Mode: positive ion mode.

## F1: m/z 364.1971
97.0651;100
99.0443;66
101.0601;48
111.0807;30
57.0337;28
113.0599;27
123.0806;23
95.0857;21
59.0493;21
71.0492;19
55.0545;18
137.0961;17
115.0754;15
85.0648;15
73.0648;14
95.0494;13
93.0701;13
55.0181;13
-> Ion C16H30NO8+, likely [M+NH4]+ of C16H26O8; structure open. Observed at 6.2 min.
Annotated peaks: 137.0961 C9H13O+; 115.0754 C6H11O2+; 113.0599 C6H9O2+; 111.0807 C7H11O+; 101.0601 C5H9O2+; 99.0443 C5H7O2+; 97.0651 C6H9O+; 95.0857 C7H11+; 95.0494 C6H7O+; 93.0701 C7H9+; 85.0648 C5H9O+; 73.0648 C4H9O+; 71.0492 C4H7O+; 59.0493 C3H7O+; 57.0337 C3H5O+; 55.0545 C4H7+; 55.0181 C3H3O+

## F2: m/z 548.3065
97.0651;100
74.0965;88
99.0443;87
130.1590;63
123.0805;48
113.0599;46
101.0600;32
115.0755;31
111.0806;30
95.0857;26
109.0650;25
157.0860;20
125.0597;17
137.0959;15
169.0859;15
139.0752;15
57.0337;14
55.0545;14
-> Ion formula probably C26H46NO11+. Observed at 6.2 min.
Annotated peaks: 169.0859 C9H13O3+; 157.0860 C8H13O3+; 139.0752 C8H11O2+; 137.0959 C9H13O+; 125.0597 C7H9O2+; 115.0755 C6H11O2+; 113.0599 C6H9O2+; 111.0806 C7H11O+; 109.0650 C7H9O+; 101.0600 C5H9O2+; 99.0443 C5H7O2+; 97.0651 C6H9O+; 95.0857 C7H11+; 57.0337 C3H5O+; 55.0545 C4H7+

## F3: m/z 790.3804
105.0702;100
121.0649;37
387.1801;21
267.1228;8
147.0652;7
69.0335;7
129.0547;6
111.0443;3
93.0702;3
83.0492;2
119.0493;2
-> Ion C44H56NO12+, likely [2M+NH4]+ of C22H26O6; structure open. Another ion of the same compound would help confirm this. Observed at 6.2 min.
Annotated peaks: 387.1801 C22H27O6+; 267.1228 C14H19O5+; 147.0652 C6H11O4+; 129.0547 C6H9O3+; 121.0649 C8H9O+; 105.0702 C8H9+; 69.0335 C4H5O+

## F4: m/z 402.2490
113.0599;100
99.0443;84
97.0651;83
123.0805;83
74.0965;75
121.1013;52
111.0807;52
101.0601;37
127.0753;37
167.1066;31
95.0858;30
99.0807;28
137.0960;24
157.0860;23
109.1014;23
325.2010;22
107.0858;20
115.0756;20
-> Ion formula probably C20H36NO7+. Observed at 6.3 min.
Annotated peaks: 325.2010 C18H29O5+; 167.1066 C10H15O2+; 157.0860 C8H13O3+; 137.0960 C9H13O+; 127.0753 C7H11O2+; 121.1013 C9H13+; 115.0756 C6H11O2+; 113.0599 C6H9O2+; 111.0807 C7H11O+; 109.1014 C8H13+; 107.0858 C8H11+; 101.0601 C5H9O2+; 99.0807 C6H11O+; 99.0443 C5H7O2+; 97.0651 C6H9O+; 95.0858 C7H11+

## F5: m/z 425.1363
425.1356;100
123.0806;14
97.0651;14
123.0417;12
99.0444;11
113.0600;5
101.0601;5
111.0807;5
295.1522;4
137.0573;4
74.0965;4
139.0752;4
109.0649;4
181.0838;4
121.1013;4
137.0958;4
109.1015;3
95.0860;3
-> Ion C22H26KO6+, likely [M+K]+ of C22H26O6; structure open. Another ion of the same compound would help confirm this. Observed at 6.3 min.
Annotated peaks: 425.1356 C22H26KO6+ precursor; 295.1522 C16H23O5+; 139.0752 C8H11O2+; 137.0958 C9H13O+; 121.1013 C9H13+; 113.0600 C6H9O2+; 111.0807 C7H11O+; 109.1015 C8H13+; 109.0649 C7H9O+; 101.0601 C5H9O2+; 99.0444 C5H7O2+; 97.0651 C6H9O+; 95.0860 C7H11+

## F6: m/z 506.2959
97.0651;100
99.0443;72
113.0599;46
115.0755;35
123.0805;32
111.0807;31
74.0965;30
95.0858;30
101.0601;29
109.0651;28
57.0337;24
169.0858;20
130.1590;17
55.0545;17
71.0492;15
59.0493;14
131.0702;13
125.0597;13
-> Small ions: 130.1590 C8H20N+, 95.0858 C7H11+, 74.0965 C4H12N+, 59.0493 C3H7O+, 57.0337 C3H5O+, 55.0545 C4H7+. Tentative formulas, best first: C24H44NO10+ (score 0.42, explains 100%). Observed at 6.2 min.

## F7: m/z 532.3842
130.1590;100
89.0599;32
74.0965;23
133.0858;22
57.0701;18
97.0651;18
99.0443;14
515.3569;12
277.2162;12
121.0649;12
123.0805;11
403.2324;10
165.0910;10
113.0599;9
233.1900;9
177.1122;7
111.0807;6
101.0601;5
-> Ion formula probably C28H54NO8+. Observed at 6.2 min.
Annotated peaks: 515.3569 C28H51O8+; 403.2324 C20H35O8+; 277.2162 C18H29O2+; 233.1900 C16H25O+; 165.0910 C10H13O2+; 121.0649 C8H9O+; 113.0599 C6H9O2+; 111.0807 C7H11O+; 101.0601 C5H9O2+; 99.0443 C5H7O2+; 97.0651 C6H9O+; 57.0701 C4H9+

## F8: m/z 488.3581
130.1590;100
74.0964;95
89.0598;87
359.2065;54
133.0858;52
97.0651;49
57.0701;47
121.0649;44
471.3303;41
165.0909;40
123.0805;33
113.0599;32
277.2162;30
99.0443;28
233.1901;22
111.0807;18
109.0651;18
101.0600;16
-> Ion formula probably C26H50NO7+. Observed at 6.2 min.
Annotated peaks: 471.3303 C26H47O7+; 359.2065 C18H31O7+; 233.1901 C16H25O+; 165.0909 C10H13O2+; 121.0649 C8H9O+; 113.0599 C6H9O2+; 111.0807 C7H11O+; 109.0651 C7H9O+; 101.0600 C5H9O2+; 99.0443 C5H7O2+; 97.0651 C6H9O+; 57.0701 C4H9+

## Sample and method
Source given for the study: Cyanobacteria
Mass spectrometer: Q Exactive
Preparation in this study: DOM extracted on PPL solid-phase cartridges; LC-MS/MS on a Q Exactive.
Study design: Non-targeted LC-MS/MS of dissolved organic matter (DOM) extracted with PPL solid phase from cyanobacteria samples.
Extract: PPL solid phase extraction
Material: dissolved organic matter PPL extract
Data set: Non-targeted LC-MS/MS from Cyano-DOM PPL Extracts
